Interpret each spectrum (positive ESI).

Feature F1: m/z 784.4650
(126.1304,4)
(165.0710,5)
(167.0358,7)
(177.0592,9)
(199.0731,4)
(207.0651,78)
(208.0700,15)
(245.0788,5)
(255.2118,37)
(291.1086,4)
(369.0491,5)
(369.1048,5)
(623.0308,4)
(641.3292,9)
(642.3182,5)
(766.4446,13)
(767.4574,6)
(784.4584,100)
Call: Ion formula C44H66NO11+; adduct and structure open. A better scan would help confirm this. Confidence 0.90. Elutes at 192 s.
Peak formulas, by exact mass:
- 165.0710 = C13H9+
- 207.0651 = C11H11O4+
- 255.2118 = C19H27+
- 291.1086 = C12H19O8+
- 641.3292 = C36H49O10+
- 784.4584 = precursor

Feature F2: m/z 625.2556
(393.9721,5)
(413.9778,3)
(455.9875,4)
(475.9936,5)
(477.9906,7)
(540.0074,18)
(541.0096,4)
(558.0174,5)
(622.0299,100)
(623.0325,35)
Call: Ion formula probably C36H37N2O8+. Much of the strong signal is not assigned to this ion. Elutes at 196 s.

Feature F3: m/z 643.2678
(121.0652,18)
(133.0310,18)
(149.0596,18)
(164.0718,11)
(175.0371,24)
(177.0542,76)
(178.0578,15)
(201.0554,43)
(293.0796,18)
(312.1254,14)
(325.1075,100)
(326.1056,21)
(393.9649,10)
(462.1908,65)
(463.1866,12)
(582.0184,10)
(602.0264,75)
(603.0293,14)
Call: Ion formula probably C36H39N2O9+. Confidence 0.59. Elutes at 198 s.
Structure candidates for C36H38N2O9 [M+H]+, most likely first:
- Cannabisin E, COc1cc(C(O)C(Oc2ccc(C=CC(=O)NCCc3ccc(O)cc3)cc2OC)C(=O)NCCc2ccc(O)cc2)ccc1O: 0.39
- COc1cc(C=CC(=O)NCCc2ccc(O)cc2)cc(OC(C(=O)NCCc2ccc(O)cc2)C(O)c2ccc(O)c(OC)c2)c1: 0.08
- none of these: 0.53
Peak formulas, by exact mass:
- 121.0652 = C8H9O+
- 149.0596 = C9H9O2+
- 164.0718 = C9H10NO2+
- 177.0542 = C10H9O3+
- 201.0554 = C12H9O3+
- 293.0796 = C18H13O4+
- 325.1075 = C19H17O5+
- 326.1056 = C21H14N2O2+•
- 462.1908 = C27H28NO6+
- 463.1866 = C26H27N2O6+

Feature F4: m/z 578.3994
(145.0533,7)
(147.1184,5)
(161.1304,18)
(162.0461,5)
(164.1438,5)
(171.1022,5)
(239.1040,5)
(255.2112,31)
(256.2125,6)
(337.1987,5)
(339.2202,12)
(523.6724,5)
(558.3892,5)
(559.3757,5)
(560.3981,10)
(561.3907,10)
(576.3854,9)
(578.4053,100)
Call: Fragments with one fitting formula: 171.1022 C9H15O3+, 164.1438 C11H18N+. Elutes at 206 s.

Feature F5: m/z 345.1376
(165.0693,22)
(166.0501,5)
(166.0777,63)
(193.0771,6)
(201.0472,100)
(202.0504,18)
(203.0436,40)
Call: Likely De(carboxymethoxy) cetirizine acetic acid, O=C(O)CN1CCN(C(c2ccccc2)c2ccc(Cl)cc2)CC1 (C19H21ClN2O2, [M+H]+). Confidence 0.77. Elutes at 216 s.
Structure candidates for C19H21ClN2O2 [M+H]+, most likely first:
- De(carboxymethoxy) cetirizine acetic acid, O=C(O)CN1CCN(C(c2ccccc2)c2ccc(Cl)cc2)CC1: 0.77
- none of these: 0.23
Peak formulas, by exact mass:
- 165.0693 = C13H9+
- 166.0777 = C13H10+•
- 201.0472 = C13H10Cl+ from *C(c1ccccc1)c1ccc(Cl)cc1

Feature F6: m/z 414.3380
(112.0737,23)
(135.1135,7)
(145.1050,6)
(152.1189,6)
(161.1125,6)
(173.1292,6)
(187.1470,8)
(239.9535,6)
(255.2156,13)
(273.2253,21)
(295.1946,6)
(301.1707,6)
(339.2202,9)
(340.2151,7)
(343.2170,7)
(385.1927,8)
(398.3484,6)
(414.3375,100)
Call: Ion formula probably C27H44NO2+. Elutes at 216 s.

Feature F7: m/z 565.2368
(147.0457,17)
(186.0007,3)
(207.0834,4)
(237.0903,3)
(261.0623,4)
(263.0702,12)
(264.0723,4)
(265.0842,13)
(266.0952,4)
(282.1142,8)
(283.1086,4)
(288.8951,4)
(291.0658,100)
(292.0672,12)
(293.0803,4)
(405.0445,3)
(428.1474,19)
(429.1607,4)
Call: Tentatively O=C(C=Cc1ccc2c(c1)C(C(=O)NCCc1ccc(O)cc1)C(c1ccc(O)cc1)O2)NCCc1ccc(O)cc1 or a related isomer (C34H32N2O6, [M+H]+). Confidence 0.52. Elutes at 217 s.
Structure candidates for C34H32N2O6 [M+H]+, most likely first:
- O=C(C=Cc1ccc2c(c1)C(C(=O)NCCc1ccc(O)cc1)C(c1ccc(O)cc1)O2)NCCc1ccc(O)cc1: 0.40
- none of these: 0.60
Peak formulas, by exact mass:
- 263.0702 = C17H11O3+
- 266.0952 = C20H12N+
- 282.1142 = C17H16NO3+
- 283.1086 = C16H15N2O3+
- 291.0658 = C18H11O4+
- 428.1474 = C26H22NO5+

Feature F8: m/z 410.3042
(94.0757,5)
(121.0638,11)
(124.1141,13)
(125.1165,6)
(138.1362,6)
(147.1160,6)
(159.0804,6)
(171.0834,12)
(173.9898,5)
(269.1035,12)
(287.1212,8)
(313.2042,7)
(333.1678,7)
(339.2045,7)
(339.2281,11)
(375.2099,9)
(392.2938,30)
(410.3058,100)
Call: Ion formula probably C27H40NO2+. A better scan would help confirm this. Elutes at 229 s.

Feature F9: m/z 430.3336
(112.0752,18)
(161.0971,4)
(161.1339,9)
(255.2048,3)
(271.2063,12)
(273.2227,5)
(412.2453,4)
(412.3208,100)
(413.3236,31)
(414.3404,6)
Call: Ion C27H44NO3+, likely [M+H]+ of C27H43NO3; structure open. A better scan would help confirm this. Confidence 0.77. Elutes at 235 s.
Peak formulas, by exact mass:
- 112.0752 = C6H10NO+
- 271.2063 = C19H27O+
- 273.2227 = C19H29O+
- 412.3208 = C27H42NO2+ (H2O lost)

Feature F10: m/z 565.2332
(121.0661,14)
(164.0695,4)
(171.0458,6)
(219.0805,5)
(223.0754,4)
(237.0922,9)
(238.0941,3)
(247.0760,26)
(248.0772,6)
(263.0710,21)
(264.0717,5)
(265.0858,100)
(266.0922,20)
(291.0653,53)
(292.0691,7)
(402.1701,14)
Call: Tentatively O=C(C=Cc1ccc2c(c1)C(C(=O)NCCc1ccc(O)cc1)C(c1ccc(O)cc1)O2)NCCc1ccc(O)cc1 or a related isomer (C34H32N2O6, [M+H]+). Likely class: 2-arylbenzofuran flavonoids. Confidence 0.53. Elutes at 240 s.
Structure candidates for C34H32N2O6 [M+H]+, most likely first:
- O=C(C=Cc1ccc2c(c1)C(C(=O)NCCc1ccc(O)cc1)C(c1ccc(O)cc1)O2)NCCc1ccc(O)cc1: 0.45
- none of these: 0.55
Peak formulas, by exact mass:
- 219.0805 = C16H11O+
- 223.0754 = C15H11O2+
- 237.0922 = C16H13O2+
- 247.0760 = C17H11O2+
- 263.0710 = C17H11O3+
- 265.0858 = C17H13O3+
- 291.0653 = C18H11O4+
- 402.1701 = C25H24NO4+

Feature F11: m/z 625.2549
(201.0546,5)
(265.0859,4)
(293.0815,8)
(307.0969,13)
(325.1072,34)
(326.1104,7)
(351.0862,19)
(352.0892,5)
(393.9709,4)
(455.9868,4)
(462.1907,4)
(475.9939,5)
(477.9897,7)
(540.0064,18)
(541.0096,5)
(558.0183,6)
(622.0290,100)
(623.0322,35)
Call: Ion formula C36H37N2O8+; adduct and structure open. Much of the strong signal is not assigned to this ion. Elutes at 244 s.

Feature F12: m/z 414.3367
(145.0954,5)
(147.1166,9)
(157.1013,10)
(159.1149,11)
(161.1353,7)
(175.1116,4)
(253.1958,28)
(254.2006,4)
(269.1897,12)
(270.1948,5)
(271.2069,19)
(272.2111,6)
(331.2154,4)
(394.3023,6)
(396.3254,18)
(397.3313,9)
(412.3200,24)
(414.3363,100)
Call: [M+H]+ of C27H43NO2; best candidate, uncertain: Solasodine, CC1CCC2(NC1)OC1CC3C4CC=C5CC(O)CCC5(C)C4CCC3(C)C1C2C. Likely class: Steroids and steroid derivatives. Confidence 0.65. Elutes at 253 s.
Structure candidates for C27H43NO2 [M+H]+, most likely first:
- Solasodine, CC1CCC2(NC1)OC1CC3C4CC=C5CC(O)CCC5(C)C4CCC3(C)C1C2C: 0.65
- CC1=C(CCC(C)CN)OC2CC3C4CC=C5CC(O)CCC5(C)C4CCC3(C)C12: 0.08
- CC1CCNC2(C1)OC1CC3C4CC=C5CC(O)CCC5(C)C4CCC3(C)C1C2C: 0.05
- CC1CCC2(NC1)OC1CC3C4CCC5CCC=C(O)C5(C)C4CCC3(C)C1C2C: 0.04
- none of these: 0.18
Peak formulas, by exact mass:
- 147.1166 = C11H15+
- 157.1013 = C12H13+
- 175.1116 = C12H15O+
- 253.1958 = C19H25+
- 269.1897 = C19H25O+
- 271.2069 = C19H27O+
- 396.3254 = C27H42NO+ (H2O lost)
- 414.3363 = precursor

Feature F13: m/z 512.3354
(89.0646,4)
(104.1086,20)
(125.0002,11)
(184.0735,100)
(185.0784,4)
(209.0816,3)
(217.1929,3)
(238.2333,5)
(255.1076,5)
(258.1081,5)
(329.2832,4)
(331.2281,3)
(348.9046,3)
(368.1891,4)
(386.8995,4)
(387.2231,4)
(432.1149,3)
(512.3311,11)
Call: Ion C24H51NO8P+, likely [M+H]+ of C24H50NO8P; structure open. A better scan would help confirm this. Confidence 0.92. Elutes at 263 s.
Peak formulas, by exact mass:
- 125.0002 = C2H6O4P+
- 184.0735 = C5H15NO4P+
- 512.3311 = precursor

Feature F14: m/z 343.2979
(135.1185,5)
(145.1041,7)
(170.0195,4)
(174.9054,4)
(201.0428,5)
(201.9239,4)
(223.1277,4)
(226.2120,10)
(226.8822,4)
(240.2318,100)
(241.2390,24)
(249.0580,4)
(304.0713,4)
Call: Ion formula C19H39N2O3+; adduct and structure open. A better scan would help confirm this. Confidence 0.98. Elutes at 276 s.
Peak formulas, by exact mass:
- 240.2318 = C15H30NO+

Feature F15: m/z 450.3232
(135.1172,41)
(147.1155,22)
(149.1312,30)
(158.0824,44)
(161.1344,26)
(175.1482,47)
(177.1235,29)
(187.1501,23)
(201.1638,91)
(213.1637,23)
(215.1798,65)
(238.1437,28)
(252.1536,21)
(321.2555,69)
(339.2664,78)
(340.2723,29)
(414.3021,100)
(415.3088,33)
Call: [M+H]+ of C26H43NO5; best candidate, uncertain: Glycoursodeoxycholic acid, CC(CCC(=O)NCC(=O)O)C1CCC2C3C(O)CC4CC(O)CCC4(C)C3CCC12C. Confidence 0.67. Elutes at 292 s.
Structure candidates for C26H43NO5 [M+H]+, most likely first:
- Glycoursodeoxycholic acid, CC(CCC(=O)NCC(=O)O)C1CCC2C3C(O)CC4CC(O)CCC4(C)C3CCC12C: 0.67
- glycodeoxycholic acid, CC(CCC(=O)NCC(=O)O)C1CCC2C3CCC4CC(O)CCC4(C)C3CC(O)C12C: 0.03
- none of these: 0.30
Peak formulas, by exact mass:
- 135.1172 = C10H15+
- 158.0824 = C7H12NO3+
- 175.1482 = C13H19+
- 201.1638 = C15H21+
- 213.1637 = C16H21+
- 215.1798 = C16H23+
- 238.1437 = C13H20NO3+
- 339.2664 = C24H35O+
- 414.3021 = C26H40NO3+ (2 H2O lost)
- 415.3088 = C26H41NO3+•

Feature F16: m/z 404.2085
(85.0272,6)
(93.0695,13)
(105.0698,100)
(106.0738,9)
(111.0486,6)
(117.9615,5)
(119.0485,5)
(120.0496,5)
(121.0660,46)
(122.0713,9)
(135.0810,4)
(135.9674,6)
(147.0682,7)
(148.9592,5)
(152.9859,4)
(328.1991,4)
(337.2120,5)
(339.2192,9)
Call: Ion C22H30NO6+, likely [M+NH4]+ of C22H26O6; structure open. A better scan would help confirm this. Confidence 0.86. Elutes at 293 s.
Structure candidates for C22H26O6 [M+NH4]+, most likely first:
- Cc1ccc(C2OC3COC(c4ccc(C)cc4)OC3C(C(O)CO)O2)cc1: 0.28
- Cc1ccc(C2OCC(C3OC(c4ccc(C)cc4)OC3C(O)CO)O2)cc1: 0.09
- Cc1ccc(C2OCC(C(O)C(O)C3COC(c4ccc(C)cc4)O3)O2)cc1: 0.08
- Cc1ccc(COC2OC3COC(c4ccc(C)cc4)OC3C(O)C2O)cc1: 0.06
- CC1(c2ccccc2)OC2COC(C)(c3ccccc3)OC2C(C(O)CO)O1: 0.04
- none of these: 0.45
Peak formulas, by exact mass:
- 93.0695 = C7H9+
- 105.0698 = C8H9+
- 119.0485 = C8H7O+
- 135.0810 = C9H11O+

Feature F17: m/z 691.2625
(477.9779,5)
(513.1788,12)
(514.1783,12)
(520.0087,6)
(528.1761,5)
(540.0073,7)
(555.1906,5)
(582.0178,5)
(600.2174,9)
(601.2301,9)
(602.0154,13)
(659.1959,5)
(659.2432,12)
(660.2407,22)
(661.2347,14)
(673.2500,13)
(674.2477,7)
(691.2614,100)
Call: Ion formula probably C32H44NaO15+. A better scan would help confirm this. Elutes at 295 s.

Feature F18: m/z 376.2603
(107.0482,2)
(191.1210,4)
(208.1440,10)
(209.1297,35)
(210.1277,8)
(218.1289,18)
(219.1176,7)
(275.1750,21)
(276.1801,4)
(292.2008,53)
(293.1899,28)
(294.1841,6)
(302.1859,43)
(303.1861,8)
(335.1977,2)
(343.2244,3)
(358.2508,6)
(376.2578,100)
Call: Tentatively CC(C)(C)C(=O)Nc1cc(NC(=O)C(C)(C)C)cc(NC(=O)C(C)(C)C)c1 or a related isomer (C21H33N3O3, [M+H]+). Likely class: Benzene and substituted derivatives. Confidence 0.52. Elutes at 318 s.
Structure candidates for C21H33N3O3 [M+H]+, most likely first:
- CC(C)(C)C(=O)Nc1cc(NC(=O)C(C)(C)C)cc(NC(=O)C(C)(C)C)c1: 0.40
- none of these: 0.60
Peak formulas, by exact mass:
- 208.1440 = C11H18N3O+
- 209.1297 = C11H17N2O2+
- 218.1289 = C12H16N3O+
- 275.1750 = C16H23N2O2+
- 292.2008 = C16H26N3O2+ (C5H8O lost)
- 294.1841 = C20H24NO+ (CH10N2O2 lost)
- 302.1859 = C17H24N3O2+ (C4H10O lost)
- 358.2508 = C21H32N3O2+ (H2O lost)
- 376.2578 = precursor

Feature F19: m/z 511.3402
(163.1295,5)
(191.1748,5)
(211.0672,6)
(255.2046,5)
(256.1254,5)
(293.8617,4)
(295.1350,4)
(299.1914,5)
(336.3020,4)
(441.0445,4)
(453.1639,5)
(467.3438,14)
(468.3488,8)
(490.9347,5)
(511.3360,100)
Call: Ion formula probably C30H48NaO5+. A better scan would help confirm this. Elutes at 318 s.

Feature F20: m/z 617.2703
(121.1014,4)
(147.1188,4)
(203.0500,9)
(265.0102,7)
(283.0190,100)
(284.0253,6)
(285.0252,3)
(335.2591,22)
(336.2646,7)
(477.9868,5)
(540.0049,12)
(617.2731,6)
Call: Ion C27H47NaO12P+, likely [M+Na]+ of C27H47O12P; structure open. Confidence 0.92. Elutes at 319 s.
Peak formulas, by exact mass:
- 121.1014 = C9H13+
- 283.0190 = C6H13NaO9P+
- 335.2591 = C21H35O3+
- 617.2731 = precursor

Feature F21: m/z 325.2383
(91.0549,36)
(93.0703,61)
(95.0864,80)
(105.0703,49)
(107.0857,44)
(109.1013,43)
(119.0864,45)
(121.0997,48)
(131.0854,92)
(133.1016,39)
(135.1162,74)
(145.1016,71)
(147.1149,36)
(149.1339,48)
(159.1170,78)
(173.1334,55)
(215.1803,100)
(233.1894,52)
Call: Likely the lipid MG 16:3 (C19H32O4, [M+H]+). Confidence 0.83. Elutes at 327 s.
Peak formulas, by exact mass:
- 91.0549 = C7H7+
- 93.0703 = C7H9+
- 95.0864 = C7H11+
- 105.0703 = C8H9+
- 107.0857 = C8H11+
- 109.1013 = C8H13+
- 119.0864 = C9H11+
- 131.0854 = C10H11+
- 133.1016 = C10H13+
- 135.1162 = C10H15+
- 145.1016 = C11H13+
- 159.1170 = C12H15+
- 173.1334 = C13H17+
- 215.1803 = C16H23+
- 233.1894 = C16H25O+ (C3H8O3 lost)

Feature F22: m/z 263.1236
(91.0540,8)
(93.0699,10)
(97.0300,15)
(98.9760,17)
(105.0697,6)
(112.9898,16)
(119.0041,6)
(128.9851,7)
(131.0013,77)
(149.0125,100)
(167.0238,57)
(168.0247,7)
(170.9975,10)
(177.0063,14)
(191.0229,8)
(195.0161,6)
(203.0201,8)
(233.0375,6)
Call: Fragments with one fitting formula: 105.0697 C8H9+, 93.0699 C7H9+, 91.0540 C7H7+. Elutes at 328 s.

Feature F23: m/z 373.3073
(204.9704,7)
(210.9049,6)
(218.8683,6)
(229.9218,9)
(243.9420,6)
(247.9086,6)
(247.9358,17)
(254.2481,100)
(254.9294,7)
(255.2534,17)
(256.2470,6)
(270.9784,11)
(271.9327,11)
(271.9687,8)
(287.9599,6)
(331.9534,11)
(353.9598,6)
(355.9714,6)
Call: Ion C20H41N2O4+, likely [M+H]+ of C20H40N2O4; structure open. Likely class: Carboxylic acids and derivatives. Confidence 0.74. Elutes at 331 s.
Structure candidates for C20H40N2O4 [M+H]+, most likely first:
- CCCCCCCCCCCCCC(=O)NCCN(CCO)CC(=O)O: 0.39
- none of these: 0.61
Peak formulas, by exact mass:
- 254.2481 = C16H32NO+

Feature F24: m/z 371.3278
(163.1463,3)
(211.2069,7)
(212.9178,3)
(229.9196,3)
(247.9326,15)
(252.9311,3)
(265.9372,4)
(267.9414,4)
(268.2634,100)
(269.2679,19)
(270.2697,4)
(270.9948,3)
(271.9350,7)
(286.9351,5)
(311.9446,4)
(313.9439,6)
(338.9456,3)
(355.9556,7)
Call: Ion formula C21H43N2O3+; adduct and structure open. A better scan would help confirm this. Confidence 0.97. Elutes at 342 s.
Peak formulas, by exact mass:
- 211.2069 = C14H27O+
- 268.2634 = C17H34NO+

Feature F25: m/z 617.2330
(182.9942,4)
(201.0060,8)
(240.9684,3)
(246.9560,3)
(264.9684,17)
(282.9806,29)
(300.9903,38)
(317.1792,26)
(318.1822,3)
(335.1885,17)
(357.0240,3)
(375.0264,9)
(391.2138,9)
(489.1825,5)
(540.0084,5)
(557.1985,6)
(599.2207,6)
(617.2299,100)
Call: Mass differences fit H2O to 599.2207. Candidate ion formulas, none certain: C23H42N2O15P+ (score 0.09, explains 93%). Elutes at 346 s.

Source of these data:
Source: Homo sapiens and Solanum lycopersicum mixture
Acquired on: maXis
Preparation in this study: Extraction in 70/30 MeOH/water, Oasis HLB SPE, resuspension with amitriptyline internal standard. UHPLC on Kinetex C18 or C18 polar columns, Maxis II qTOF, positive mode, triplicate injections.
Serum percent: 25
Material: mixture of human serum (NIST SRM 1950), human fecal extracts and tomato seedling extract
Extract: 70/30 methanol/water, SPE Oasis HLB
Project: Gradient benchmark dataset for ordination methods (q-TOF data only)
Repository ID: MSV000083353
